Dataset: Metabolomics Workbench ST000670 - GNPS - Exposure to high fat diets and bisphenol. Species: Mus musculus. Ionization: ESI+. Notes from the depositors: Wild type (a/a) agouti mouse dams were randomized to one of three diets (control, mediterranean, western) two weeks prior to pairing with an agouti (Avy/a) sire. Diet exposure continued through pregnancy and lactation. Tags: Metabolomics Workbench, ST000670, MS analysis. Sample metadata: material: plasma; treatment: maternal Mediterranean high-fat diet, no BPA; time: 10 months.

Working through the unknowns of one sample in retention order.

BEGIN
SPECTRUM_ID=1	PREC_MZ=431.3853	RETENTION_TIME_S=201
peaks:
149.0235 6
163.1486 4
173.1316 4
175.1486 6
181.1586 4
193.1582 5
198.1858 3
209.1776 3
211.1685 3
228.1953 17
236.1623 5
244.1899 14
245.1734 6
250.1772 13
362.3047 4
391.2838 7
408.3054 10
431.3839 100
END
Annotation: By mass alone: 163.1486 C12H19+.

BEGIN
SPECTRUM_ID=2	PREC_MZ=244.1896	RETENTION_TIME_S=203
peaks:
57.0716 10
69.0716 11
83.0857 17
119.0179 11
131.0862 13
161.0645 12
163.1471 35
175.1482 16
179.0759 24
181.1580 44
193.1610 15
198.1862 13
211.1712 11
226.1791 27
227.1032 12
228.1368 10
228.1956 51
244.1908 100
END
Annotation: The ion is C13H26NO3+. A better scan would help confirm this.

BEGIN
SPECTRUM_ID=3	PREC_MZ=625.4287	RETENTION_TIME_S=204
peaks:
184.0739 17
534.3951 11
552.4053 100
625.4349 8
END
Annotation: Candidate ion formulas, none certain: C35H61O9+ 0.09.

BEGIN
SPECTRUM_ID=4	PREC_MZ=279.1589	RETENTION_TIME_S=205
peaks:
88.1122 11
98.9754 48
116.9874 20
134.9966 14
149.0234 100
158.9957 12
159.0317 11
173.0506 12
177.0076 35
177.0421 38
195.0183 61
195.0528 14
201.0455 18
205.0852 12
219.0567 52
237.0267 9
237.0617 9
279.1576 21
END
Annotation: The ion is C16H23O4+. Possibly formed in the source. Much of the strong signal is not assigned to this ion.

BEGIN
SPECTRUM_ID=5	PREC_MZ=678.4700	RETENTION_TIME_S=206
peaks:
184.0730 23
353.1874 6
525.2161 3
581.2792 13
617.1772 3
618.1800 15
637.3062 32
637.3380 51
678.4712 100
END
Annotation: Tentative composition C35H69NO9P+. A better scan would help confirm this.

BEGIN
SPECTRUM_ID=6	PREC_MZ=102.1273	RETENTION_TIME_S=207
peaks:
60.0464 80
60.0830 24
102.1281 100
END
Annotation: Tentative composition C6H16N+.

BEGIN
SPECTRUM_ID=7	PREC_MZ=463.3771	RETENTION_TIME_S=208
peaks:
139.0806 5
149.0236 95 (C8H5O3+)
167.0342 16 (C8H7O4+)
167.0710 6 (C9H11O3+)
177.0905 12 (C11H13O2+)
209.0825 5 (C11H13O4+)
279.1576 24 (C16H23O4+)
385.3301 10 (C23H45O4+ (loss of C6H6))
391.2844 87 (C24H39O4+ (loss of C5H12))
417.3719 9 (C28H49O2+ (loss of CH2O2))
425.3221 100
436.3430 98
445.3716 28 (C29H49O3+ (loss of H2O))
463.3771 31 (C29H51O4+ precursor)
END
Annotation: Ion C29H51O4+, likely [M+H]+ of C29H50O4; structure open.

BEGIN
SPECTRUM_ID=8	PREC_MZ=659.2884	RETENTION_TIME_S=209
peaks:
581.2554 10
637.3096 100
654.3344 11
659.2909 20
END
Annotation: Tentative composition C33H50NaO8P2+. Much of the strong signal is not assigned to this ion.

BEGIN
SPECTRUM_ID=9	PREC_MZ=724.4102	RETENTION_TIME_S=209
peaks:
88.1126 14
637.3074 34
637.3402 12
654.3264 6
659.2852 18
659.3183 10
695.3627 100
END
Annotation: Candidate ion formulas, none certain: C41H58NO10+ 0.08. By mass alone: 88.1126 C5H14N+.

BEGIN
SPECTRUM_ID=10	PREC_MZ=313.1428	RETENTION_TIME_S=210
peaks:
57.0759 6
91.0557 73 (C7H7+)
102.0920 5
149.0229 100 (C8H5O3+)
205.0866 25 (C12H13O3+)
229.1492 8
313.1439 18 (C19H21O4+ precursor)
END
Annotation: [M+H]+ of C19H20O4; probably Benzyl butyl phthalate, CCCCOC(=O)c1ccccc1C(=O)OCc1ccccc1 or a near isomer. Likely class: Benzene and substituted derivatives.
Possible structures for C19H20O4 [M+H]+ (probability): Benzyl butyl phthalate, CCCCOC(=O)c1ccccc1C(=O)OCc1ccccc1 (45%) | none of these (55%)

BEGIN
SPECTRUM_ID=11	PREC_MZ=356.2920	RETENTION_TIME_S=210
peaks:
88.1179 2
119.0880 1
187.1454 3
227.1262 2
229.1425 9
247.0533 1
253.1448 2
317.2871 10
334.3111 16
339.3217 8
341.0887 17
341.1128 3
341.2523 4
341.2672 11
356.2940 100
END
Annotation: The ion is C22H39NNaO+. Another ion of the same compound would help confirm this.

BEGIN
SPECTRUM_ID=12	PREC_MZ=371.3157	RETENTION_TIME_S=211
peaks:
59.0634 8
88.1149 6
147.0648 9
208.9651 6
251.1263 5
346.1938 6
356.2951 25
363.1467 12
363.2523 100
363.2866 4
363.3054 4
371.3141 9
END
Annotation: The ion is C22H43O4+. A better scan would help confirm this. Much of the strong signal is not assigned to this ion.

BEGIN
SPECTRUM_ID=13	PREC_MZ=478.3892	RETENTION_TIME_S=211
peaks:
88.1129 100 (C5H14N+)
413.2649 29
449.3426 9
478.3900 30 (C29H52NO4+ precursor)
END
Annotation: Tentative composition C29H52NO4+. A better scan would help confirm this.

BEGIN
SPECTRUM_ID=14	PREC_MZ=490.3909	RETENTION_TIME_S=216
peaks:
100.1117 43 (C6H14N+)
275.2771 9
293.2841 14 (C20H37O+)
310.3101 88 (C20H40NO+)
332.2904 4
371.2422 6
455.3398 8
490.3910 100 (C30H52NO4+ precursor)
END
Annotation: Ion C30H52NO4+, likely [M+H]+ of C30H51NO4; structure open. A better scan would help confirm this.

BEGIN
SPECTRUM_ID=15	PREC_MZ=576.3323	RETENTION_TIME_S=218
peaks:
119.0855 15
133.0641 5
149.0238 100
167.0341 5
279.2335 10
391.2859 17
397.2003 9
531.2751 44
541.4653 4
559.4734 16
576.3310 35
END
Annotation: Candidate ion formulas, none certain: C28H51NO9P+ 0.26; C35H46NO6+ 0.19. Precursor loses C2H7N to 531.2751. By mass alone: 119.0855 C9H11+.

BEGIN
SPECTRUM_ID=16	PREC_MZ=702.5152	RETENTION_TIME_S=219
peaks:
133.0645 3 (C9H9O+)
177.0908 24 (C11H13O2+)
184.0724 1 (C7H10N3O3+)
279.2321 1 (C18H31O2+)
397.2044 2
503.2836 3 (C26H39N4O6+)
531.2730 14
559.4672 4
576.3327 7
576.3987 2 (C32H54N3O6+)
576.4936 4
661.2978 1
700.2617 2
702.5142 100 (C39H68N5O6+ precursor)
END
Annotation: [M+H]+ of C39H67N5O6; probably Soblidotin, CCC(C)C(C(CC(=O)N1CCCC1C(OC)C(C)C(=O)NCCc1ccccc1)OC)N(C)C(=O)C(NC(=O)C(C(C)C)N(C)C)C(C)C or a near isomer. A better scan would help confirm this.
Possible structures for C39H67N5O6 [M+H]+ (probability): Soblidotin, CCC(C)C(C(CC(=O)N1CCCC1C(OC)C(C)C(=O)NCCc1ccccc1)OC)N(C)C(=O)C(NC(=O)C(C(C)C)N(C)C)C(C)C (11%) | none of these (89%)

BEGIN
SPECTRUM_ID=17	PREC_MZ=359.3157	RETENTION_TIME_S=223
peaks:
57.0738 6
71.0893 8
81.0698 4 (C6H9+)
85.1021 5 (C6H13+)
137.1340 4 (C10H17+)
163.0730 7
252.9721 4
261.1101 6
267.2674 25 (C18H35O+ (loss of C3H8O3))
285.2757 7
293.9877 4
299.3139 26
313.1947 4
314.3229 7
341.3062 100 (C21H41O3+ (loss of H2O))
342.0954 38
359.3152 34 (C21H43O4+ precursor)
END
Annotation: A weak lead: MG 18:0, C21H42O4, [M+H]+. A better scan would help confirm this.

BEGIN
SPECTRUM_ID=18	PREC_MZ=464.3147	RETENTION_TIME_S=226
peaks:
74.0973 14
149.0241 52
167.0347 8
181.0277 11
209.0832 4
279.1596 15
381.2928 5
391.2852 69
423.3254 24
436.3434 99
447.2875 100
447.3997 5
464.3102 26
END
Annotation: Precursor loses NH3 to 447.2875. By mass alone: 74.0973 C4H12N+.

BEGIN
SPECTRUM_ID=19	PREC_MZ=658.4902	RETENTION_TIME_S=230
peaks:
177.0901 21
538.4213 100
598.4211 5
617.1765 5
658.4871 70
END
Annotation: Candidate ion formulas, none certain: C36H68NO9+ 0.33.

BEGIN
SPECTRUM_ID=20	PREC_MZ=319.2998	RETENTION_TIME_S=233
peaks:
81.0701 14 (C6H9+)
81.0833 5
95.0857 10 (C7H11+)
109.1012 2 (C8H13+)
123.1167 2 (C9H15+)
123.1285 4
250.9640 8
301.2787 3
301.2946 6
319.2990 100 (C22H39O+ precursor)
END
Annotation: Ion C22H39O+, likely [M+H]+ of C22H38O; structure open.

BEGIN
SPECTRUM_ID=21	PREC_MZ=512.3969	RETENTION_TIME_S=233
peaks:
133.0853 9
155.0710 7 (C8H11O3+)
177.0907 20 (C11H13O2+)
335.3348 7
374.2860 9
379.3568 22 (C25H47O2+)
389.3434 8 (C26H45O2+)
421.3678 53 (C27H49O3+ (loss of C2H5NO3))
429.2424 13
431.3490 7
436.1717 7
449.3622 21 (C28H49O4+ (loss of CH5NO2))
467.3707 35 (C28H51O5+ (loss of CH3NO))
477.3570 21 (C29H49O5+ (loss of H2O + NH3))
478.2229 11
478.3890 100
495.3642 29
512.3986 74 (C29H54NO6+ precursor)
END
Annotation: Tentative composition C29H54NO6+. A better scan would help confirm this.

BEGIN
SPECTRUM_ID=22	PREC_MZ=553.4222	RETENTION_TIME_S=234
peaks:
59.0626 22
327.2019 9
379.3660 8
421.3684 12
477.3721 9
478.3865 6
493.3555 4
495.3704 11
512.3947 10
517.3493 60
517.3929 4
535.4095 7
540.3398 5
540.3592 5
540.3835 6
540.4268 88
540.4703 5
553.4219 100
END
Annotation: Tentative composition C31H57N2O6+. Another ion of the same compound would help confirm this. Much of the strong signal is not assigned to this ion.

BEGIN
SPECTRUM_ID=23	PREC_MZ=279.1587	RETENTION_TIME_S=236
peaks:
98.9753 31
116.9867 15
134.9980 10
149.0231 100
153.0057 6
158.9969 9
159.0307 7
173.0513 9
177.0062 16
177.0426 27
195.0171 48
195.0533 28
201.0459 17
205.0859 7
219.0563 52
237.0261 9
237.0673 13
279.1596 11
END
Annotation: Ion C16H23O4+, likely [M+H]+ of C16H22O4; structure open.

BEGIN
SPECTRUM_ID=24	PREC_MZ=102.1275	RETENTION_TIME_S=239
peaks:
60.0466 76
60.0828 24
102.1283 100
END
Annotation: Tentative composition C6H16N+.

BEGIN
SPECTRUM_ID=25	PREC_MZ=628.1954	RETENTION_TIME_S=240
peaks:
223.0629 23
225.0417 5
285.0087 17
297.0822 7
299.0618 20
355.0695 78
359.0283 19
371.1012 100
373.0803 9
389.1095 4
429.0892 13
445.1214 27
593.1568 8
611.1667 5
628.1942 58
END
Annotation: Likely siloxane background ion.
